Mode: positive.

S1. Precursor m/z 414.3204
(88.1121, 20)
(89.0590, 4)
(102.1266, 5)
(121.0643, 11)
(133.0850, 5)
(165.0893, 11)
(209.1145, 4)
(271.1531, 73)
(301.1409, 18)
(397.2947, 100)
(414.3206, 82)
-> [M+NH4]+ of C23H40O5; a weak lead is CCCCCCC(C)(C)c1ccc(OCCOCCOCCOCCO)cc1 or something close to it. Estimated probability 0.50. Retention 1.6 min.
Assigned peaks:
414.3206: C23H44NO5+ precursor
397.2947: C23H41O5+ (loss of NH3)
271.1531: C14H23O5+ (loss of C9H21N)
121.0643: C8H9O+
Possible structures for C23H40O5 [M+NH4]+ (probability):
31% CCCCCCC(C)(C)c1ccc(OCCOCCOCCOCCO)cc1
18% nonoxynol 4, CCCCCCCCCc1ccc(OCCOCCOCCOCCO)cc1
5% CC(C)CCCCCCc1ccc(OCCOCCOCCOCCO)cc1
3% CCCCCC(C)(CC)c1ccc(OCCOCCOCCOCCO)cc1
43% none of these

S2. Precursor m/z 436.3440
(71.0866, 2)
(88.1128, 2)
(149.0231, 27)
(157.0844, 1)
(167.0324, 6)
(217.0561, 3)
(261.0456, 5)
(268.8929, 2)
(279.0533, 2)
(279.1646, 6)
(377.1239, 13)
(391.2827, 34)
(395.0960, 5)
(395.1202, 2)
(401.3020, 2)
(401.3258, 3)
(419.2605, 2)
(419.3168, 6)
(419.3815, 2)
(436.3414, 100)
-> Ion C26H46NO4+, likely [M+NH4]+ of C26H42O4; structure open. Likely class: Benzene and substituted derivatives. A better scan would help confirm this. Estimated probability 0.88. Retention 2.8 min.
Assigned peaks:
436.3414: C26H46NO4+ precursor
419.3168: C26H43O4+ (loss of NH3)
401.3020: C26H41O3+ (loss of H2O + NH3)
391.2827: C24H39O4+ (loss of C2H7N)
167.0324: C8H7O4+
157.0844: C8H13O3+
149.0231: C8H5O3+
71.0866: C5H11+

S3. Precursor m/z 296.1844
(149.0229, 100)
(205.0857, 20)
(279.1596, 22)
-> [M+NH4]+ of C16H22O4; probably Dibutyl phthalate, CCCCOC(=O)c1ccccc1C(=O)OCCCC or a near isomer. Likely class: Benzene and substituted derivatives. Estimated probability 0.90. Retention 2.4 min.
Assigned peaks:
279.1596: C16H23O4+ (loss of NH3)
149.0229: C8H5O3+ (loss of C8H21NO)
Possible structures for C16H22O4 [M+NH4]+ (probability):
45% Dibutyl phthalate, CCCCOC(=O)c1ccccc1C(=O)OCCCC
3% Diisobutyl phthalate, CC(C)COC(=O)c1ccccc1C(=O)OCC(C)C
52% none of these

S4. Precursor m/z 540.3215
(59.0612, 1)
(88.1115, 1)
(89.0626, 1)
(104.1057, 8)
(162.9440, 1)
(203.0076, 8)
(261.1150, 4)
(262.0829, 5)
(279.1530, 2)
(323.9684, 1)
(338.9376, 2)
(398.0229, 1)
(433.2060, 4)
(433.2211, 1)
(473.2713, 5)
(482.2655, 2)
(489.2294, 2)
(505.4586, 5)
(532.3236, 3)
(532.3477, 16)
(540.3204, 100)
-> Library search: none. No formula scored well. Small ions: 104.1057 C5H14NO+, 59.0612 C2H7N2+. Retention 1.9 min.

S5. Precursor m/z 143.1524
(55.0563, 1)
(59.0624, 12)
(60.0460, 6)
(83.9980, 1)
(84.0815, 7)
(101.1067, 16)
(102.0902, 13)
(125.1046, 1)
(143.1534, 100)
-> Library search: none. No formula scored well. Small ions: 101.1067 C5H13N2+. Retention 2.4 min.

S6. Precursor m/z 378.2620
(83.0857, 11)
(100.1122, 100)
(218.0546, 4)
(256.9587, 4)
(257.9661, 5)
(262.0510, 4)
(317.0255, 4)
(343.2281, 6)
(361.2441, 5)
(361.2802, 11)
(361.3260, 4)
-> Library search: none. Candidate ion formulas, none certain: C22H36NO4+ 0.19. Small ions: 100.1122 C6H14N+, 83.0857 C6H11+. Retention 2.1 min.

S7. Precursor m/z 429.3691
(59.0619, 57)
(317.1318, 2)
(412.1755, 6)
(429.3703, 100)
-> Composition C24H49N2O4+; not identified further. This ion alone may not settle the call. Retention 2.5 min.

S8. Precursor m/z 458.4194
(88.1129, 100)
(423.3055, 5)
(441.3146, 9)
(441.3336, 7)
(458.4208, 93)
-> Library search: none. Candidate ion formulas, none certain: C27H56NO4+ 0.43. Small ions: 88.1129 C5H14N+. Retention 2.6 min.

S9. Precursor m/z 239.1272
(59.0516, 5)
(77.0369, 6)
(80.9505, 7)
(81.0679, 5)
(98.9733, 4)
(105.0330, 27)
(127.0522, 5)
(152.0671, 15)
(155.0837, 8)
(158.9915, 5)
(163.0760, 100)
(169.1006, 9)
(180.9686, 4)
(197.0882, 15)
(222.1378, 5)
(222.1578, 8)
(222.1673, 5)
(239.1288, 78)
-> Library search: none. Candidate ion formulas, none certain: C13H19O4+ 0.24. Retention 2.4 min.

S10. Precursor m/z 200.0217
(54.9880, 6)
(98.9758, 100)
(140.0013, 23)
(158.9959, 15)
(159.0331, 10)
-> Probably not a sample metabolite as such: calcium adduct ion, CaC6H10NO4+. Estimated probability 0.80. Retention 2.4 min.

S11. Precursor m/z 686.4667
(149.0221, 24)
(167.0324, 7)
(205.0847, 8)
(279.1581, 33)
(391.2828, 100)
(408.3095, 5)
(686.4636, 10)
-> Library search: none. Candidate ion formulas, none certain: C40H64NO8+ 0.18. Retention 2.7 min.

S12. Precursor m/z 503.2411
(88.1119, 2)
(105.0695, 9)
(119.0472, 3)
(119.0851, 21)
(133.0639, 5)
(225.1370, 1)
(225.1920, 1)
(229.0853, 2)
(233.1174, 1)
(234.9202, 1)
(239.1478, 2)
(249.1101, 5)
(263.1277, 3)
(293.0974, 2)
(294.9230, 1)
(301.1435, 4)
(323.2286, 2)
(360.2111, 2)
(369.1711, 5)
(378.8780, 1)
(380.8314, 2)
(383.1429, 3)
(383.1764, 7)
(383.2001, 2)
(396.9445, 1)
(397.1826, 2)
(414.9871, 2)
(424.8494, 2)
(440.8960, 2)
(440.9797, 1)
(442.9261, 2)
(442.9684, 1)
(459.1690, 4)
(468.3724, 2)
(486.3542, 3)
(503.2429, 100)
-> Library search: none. No formula scored well. Small ions: 119.0851 C9H11+, 105.0695 C8H9+, 88.1119 C5H14N+. Retention 1.7 min.

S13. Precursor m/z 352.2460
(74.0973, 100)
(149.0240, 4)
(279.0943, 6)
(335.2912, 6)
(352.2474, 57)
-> Tentative composition C20H34NO4+. A better scan would help confirm this. Estimated probability 0.81. Retention 2.5 min.
Assigned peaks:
352.2474: C20H34NO4+ precursor
149.0240: C8H5O3+
74.0973: C4H12N+

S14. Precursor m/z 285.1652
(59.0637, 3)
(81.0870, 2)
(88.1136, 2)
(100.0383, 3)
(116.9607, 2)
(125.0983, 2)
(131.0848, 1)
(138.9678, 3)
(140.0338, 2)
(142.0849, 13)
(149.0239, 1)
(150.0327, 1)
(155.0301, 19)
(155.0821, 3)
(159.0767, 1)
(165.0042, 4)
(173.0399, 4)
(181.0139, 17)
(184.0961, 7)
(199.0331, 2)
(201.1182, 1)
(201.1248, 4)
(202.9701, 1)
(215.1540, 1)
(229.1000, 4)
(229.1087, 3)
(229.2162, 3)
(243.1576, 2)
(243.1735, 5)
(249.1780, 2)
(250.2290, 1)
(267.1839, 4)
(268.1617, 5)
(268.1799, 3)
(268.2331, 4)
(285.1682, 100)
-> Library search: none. No formula scored well. Small ions: 131.0848 C10H11+. Retention 2.6 min.

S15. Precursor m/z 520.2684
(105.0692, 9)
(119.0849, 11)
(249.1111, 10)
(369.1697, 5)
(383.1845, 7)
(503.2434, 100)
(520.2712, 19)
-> Tentative composition C31H38NO6+. Estimated probability 0.58. Retention 1.7 min.
Assigned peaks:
520.2712: C31H38NO6+ precursor
503.2434: C31H35O6+ (loss of NH3)
383.1845: C23H27O5+ (loss of C8H11NO)
369.1697: C22H25O5+ (loss of C9H13NO)
249.1111: C14H17O4+
119.0849: C9H11+
105.0692: C8H9+

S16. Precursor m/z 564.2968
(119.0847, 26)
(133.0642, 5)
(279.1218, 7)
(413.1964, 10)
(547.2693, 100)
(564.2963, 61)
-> Tentative composition C33H42NO7+. Estimated probability 0.57. Retention 1.6 min.
Assigned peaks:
564.2963: C33H42NO7+ precursor
547.2693: C33H39O7+ (loss of NH3)
413.1964: C24H29O6+ (loss of C9H13NO)
279.1218: C15H19O5+
133.0642: C9H9O+
119.0847: C9H11+

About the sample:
Source: Mus musculus
Material: lipid standards
Strain: C57BL/6
Run type: standard
Data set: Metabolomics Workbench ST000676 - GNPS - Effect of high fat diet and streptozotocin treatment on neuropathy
